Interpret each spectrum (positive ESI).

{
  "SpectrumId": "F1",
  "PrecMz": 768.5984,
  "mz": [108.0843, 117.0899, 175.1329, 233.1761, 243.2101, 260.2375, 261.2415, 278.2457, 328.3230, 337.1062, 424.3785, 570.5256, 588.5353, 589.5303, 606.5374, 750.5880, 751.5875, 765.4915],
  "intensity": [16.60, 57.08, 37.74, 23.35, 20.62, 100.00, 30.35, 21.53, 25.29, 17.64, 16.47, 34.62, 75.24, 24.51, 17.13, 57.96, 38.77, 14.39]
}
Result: Best ion formula, uncertain: C44H82NO9+. A better scan would help confirm this. It comes off at 8.5 min.

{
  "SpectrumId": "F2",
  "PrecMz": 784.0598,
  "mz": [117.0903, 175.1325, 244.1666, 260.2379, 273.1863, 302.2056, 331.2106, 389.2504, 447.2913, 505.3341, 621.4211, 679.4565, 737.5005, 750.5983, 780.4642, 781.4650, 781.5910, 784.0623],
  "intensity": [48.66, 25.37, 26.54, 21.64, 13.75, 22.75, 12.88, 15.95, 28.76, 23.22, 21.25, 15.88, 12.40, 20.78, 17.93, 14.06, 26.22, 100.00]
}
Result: Low-mass fragments fit 117.0903 C6H13O2+. It comes off at 8.6 min.

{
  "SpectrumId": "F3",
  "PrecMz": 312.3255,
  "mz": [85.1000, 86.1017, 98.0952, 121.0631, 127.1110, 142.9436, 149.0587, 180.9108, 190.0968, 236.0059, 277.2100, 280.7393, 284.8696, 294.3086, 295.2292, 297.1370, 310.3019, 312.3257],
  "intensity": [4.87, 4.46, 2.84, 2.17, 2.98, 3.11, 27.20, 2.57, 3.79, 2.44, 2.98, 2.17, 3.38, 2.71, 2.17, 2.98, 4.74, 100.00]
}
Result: Best ion formula, uncertain: C20H42NO+. A better scan would help confirm this. It comes off at 8.6 min.

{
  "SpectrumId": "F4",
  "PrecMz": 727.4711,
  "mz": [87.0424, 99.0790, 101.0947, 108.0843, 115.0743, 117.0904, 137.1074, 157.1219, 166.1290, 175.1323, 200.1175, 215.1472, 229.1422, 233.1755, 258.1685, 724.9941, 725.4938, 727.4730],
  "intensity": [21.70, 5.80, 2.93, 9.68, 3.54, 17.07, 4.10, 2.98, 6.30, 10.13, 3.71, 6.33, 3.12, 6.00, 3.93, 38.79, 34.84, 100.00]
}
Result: Low-mass fragments fit 157.1219 C9H17O2+, 117.0904 C6H13O2+. It comes off at 8.6 min.

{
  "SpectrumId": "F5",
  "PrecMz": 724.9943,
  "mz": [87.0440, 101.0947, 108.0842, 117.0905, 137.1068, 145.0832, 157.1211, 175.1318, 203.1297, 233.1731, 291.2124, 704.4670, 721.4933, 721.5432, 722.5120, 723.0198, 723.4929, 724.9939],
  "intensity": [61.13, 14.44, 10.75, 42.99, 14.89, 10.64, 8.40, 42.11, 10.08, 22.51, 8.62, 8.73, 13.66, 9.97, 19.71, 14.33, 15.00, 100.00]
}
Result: Low-mass fragments fit 137.1068 C8H13N2+, 117.0905 C6H13O2+, 87.0440 C4H7O2+. It comes off at 8.6 min.

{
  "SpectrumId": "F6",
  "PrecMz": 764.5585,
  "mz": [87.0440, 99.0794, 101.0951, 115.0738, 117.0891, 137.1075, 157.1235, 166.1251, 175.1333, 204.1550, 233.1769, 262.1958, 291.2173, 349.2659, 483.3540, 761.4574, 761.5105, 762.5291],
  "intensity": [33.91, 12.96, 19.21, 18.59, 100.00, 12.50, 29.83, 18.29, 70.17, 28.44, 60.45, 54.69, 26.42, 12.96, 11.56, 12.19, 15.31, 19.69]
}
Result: Best ion formula, uncertain: C44H79NO7P+. A better scan would help confirm this. It comes off at 8.6 min.

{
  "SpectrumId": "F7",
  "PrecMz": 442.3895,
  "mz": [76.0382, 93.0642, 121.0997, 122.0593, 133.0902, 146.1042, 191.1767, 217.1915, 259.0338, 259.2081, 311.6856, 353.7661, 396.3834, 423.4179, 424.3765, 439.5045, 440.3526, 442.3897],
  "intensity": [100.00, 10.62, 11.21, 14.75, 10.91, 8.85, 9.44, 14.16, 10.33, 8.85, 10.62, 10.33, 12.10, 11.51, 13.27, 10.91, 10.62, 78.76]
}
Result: Mass differences fit H2O to 424.3765, CH2O2 to 396.3834. Tentative formulas, best first: C26H52NO4+ 0.82. If right, neutral C26H51NO4, [M+H]+. If C26H52NO4+: fragments: 424.3765 C26H50NO3+, 122.0593 C7H8NO+, 121.0997 C9H13+, 76.0382 C2H6NO2+. It comes off at 8.6 min.

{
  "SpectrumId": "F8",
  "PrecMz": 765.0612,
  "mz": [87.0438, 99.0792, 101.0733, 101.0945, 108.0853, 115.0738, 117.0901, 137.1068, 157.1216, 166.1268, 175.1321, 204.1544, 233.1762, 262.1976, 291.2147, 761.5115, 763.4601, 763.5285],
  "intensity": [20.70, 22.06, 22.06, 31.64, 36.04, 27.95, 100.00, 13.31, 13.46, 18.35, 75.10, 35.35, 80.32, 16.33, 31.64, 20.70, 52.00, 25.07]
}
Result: Low-mass fragments fit 157.1216 C9H17O2+, 137.1068 C8H13N2+, 87.0438 C4H7O2+. It comes off at 8.6 min.

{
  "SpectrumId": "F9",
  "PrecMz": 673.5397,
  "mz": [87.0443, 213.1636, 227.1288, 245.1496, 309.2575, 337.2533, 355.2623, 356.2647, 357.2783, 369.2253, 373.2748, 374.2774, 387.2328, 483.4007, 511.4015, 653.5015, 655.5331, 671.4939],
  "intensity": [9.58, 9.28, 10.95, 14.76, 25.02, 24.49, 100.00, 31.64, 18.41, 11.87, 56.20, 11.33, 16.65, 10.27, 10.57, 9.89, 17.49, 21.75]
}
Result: The ion is C42H73O6+. A better scan would help confirm this. It comes off at 8.6 min.

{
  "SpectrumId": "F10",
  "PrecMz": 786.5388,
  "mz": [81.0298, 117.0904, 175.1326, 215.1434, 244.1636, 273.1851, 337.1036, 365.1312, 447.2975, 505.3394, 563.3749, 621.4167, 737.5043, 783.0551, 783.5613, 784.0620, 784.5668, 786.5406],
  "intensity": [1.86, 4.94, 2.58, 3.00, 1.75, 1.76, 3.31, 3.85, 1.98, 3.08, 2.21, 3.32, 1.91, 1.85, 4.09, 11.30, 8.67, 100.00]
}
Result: Low-mass fragments fit 117.0904 C6H13O2+. It comes off at 8.6 min.

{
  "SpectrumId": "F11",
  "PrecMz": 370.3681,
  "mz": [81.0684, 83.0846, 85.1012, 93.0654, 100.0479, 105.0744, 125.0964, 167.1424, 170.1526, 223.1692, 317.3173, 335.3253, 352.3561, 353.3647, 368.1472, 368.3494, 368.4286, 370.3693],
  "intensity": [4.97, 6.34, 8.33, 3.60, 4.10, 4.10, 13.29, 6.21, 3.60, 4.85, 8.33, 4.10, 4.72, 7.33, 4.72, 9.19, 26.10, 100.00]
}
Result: Mass differences fit H2O to 352.3561. Low-mass fragments fit 167.1424 C11H19O+, 85.1012 C6H13+, 83.0846 C6H11+. It comes off at 8.6 min.

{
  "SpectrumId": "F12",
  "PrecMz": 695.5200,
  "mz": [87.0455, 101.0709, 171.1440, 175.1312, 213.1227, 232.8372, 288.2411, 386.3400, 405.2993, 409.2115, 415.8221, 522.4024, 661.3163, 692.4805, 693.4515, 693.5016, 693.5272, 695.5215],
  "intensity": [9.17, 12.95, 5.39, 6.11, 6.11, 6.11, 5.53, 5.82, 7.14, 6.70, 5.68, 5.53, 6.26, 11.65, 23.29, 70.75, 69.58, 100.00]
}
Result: Best ion formula, uncertain: C42H72NaO6+. Another ion of the same compound would help confirm this. It comes off at 8.7 min.

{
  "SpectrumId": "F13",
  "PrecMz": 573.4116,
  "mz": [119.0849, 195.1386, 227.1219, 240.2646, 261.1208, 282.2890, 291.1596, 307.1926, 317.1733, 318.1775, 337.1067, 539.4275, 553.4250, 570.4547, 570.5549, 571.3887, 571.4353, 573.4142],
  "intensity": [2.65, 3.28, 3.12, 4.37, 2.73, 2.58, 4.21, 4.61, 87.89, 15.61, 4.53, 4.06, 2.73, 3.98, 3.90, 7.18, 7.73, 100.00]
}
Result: Best ion formula, uncertain: C35H57O6+. A better scan would help confirm this. Confidence 0.81. It comes off at 8.7 min.
Fragment ions: 317.1733 C19H25O4+ | 573.4142 precursor

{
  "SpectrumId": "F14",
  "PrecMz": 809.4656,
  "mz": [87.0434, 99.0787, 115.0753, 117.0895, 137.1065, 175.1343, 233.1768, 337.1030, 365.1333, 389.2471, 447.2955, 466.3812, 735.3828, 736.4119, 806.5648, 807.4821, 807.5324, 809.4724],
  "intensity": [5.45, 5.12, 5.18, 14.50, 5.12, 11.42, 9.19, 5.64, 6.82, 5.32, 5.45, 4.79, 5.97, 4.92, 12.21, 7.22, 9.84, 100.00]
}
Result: Low-mass fragments fit 137.1065 C8H13N2+, 115.0753 C6H11O2+, 87.0434 C4H7O2+. It comes off at 8.7 min.

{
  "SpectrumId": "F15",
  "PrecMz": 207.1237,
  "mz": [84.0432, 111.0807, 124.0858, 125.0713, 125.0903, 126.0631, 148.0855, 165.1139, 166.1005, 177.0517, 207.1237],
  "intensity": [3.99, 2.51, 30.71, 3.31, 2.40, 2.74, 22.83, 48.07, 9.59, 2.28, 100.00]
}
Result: C10H15N4O+; most likely C10H14N4O as [M+H]+. No structure assigned. It comes off at 8.7 min.

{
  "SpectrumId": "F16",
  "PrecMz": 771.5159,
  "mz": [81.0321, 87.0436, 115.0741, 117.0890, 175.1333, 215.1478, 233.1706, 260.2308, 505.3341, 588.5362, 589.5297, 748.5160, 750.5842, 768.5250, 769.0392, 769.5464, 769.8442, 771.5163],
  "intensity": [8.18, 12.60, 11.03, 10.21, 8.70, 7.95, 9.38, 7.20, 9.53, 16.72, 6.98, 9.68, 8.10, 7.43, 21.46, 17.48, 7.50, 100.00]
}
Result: Best ion formula, uncertain: C42H76O10P+. It comes off at 8.7 min.

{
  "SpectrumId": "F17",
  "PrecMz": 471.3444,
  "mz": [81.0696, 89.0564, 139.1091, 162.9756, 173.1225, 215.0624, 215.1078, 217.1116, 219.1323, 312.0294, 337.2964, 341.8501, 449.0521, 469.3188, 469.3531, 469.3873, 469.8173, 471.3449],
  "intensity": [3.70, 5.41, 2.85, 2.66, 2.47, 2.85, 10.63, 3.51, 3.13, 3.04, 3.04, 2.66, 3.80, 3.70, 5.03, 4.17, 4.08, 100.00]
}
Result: Low-mass fragments fit 81.0696 C6H9+. It comes off at 8.7 min.

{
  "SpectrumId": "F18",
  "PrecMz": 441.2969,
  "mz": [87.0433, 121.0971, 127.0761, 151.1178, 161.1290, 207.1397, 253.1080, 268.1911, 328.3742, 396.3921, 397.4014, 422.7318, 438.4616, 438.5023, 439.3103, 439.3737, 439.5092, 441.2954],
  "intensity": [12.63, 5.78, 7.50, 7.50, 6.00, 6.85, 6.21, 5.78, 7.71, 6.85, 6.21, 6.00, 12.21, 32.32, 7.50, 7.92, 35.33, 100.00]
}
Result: Best ion formula, uncertain: C26H42NaO4+. A better scan would help confirm this. It comes off at 8.7 min.

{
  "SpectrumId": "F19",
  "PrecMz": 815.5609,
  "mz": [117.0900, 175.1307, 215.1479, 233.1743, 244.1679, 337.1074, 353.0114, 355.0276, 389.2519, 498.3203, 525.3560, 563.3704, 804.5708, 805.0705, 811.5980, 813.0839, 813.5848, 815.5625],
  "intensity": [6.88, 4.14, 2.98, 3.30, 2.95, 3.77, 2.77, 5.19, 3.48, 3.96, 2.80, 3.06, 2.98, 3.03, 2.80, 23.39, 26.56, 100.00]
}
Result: Best ion formula, uncertain: C42H82NNaO10P+. What was isolated is the M+1 isotope of that ion. It comes off at 8.7 min.

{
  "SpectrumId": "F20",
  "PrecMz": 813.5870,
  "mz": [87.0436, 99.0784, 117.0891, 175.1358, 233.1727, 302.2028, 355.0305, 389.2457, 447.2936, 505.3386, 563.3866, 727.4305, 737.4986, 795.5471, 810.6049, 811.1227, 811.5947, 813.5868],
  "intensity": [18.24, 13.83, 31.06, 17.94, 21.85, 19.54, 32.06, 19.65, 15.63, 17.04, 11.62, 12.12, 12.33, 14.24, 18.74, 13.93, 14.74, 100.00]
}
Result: Low-mass fragments fit 87.0436 C4H7O2+. It comes off at 8.7 min.

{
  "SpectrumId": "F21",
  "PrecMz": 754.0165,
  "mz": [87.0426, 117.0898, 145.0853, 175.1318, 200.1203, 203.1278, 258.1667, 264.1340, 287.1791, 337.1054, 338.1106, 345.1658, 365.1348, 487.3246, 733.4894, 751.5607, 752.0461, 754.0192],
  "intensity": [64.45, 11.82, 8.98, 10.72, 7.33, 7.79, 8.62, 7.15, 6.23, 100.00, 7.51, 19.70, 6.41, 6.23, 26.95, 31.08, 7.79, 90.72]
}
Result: Low-mass fragments fit 145.0853 C7H13O3+. It comes off at 8.7 min.

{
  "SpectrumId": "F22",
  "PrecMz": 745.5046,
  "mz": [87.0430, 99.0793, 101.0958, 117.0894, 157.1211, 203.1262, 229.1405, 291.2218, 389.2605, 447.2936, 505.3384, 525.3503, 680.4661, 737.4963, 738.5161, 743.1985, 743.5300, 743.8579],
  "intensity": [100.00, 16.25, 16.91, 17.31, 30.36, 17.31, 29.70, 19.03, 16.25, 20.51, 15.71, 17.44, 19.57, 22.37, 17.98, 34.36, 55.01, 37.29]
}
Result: Low-mass fragments fit 101.0958 C6H13O+, 87.0430 C4H7O2+. It comes off at 8.8 min.

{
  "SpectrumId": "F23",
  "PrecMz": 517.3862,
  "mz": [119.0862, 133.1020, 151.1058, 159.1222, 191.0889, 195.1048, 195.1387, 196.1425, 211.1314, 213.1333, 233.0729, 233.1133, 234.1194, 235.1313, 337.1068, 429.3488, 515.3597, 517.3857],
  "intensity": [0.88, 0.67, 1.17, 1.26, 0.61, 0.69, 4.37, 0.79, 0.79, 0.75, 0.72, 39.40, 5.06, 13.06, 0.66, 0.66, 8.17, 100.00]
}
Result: Best ion formula, uncertain: C30H54NaO5+. Another ion of the same compound would help confirm this. Confidence 0.71. It comes off at 8.8 min.
Fragment ions: 233.1133 C12H18NaO3+ | 235.1313 C14H19O3+ | 517.3857 precursor

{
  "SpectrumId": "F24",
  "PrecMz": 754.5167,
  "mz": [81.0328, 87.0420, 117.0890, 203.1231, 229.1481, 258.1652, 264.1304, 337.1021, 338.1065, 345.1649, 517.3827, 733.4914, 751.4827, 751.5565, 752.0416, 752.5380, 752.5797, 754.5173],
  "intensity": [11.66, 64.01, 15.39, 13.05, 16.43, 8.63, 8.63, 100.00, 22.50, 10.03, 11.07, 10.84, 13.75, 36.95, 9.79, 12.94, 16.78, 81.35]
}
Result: Unassigned. It comes off at 8.8 min.

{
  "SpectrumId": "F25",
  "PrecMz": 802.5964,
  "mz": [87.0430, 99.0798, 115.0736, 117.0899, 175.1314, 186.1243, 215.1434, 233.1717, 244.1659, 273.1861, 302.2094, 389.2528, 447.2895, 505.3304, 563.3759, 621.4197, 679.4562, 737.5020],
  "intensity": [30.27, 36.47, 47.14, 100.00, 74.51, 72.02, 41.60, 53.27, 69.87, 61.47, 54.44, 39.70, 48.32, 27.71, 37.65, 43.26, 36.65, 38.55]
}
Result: Low-mass fragments fit 87.0430 C4H7O2+. It comes off at 8.8 min.

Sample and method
Species: Homo sapiens
Acquired on: maXis
Study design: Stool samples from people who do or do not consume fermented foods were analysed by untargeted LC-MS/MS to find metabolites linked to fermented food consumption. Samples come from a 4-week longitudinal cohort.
Material: feces
Dataset: Danone fermentation study
Tags: fecal, fermentation, fermented foods
Repository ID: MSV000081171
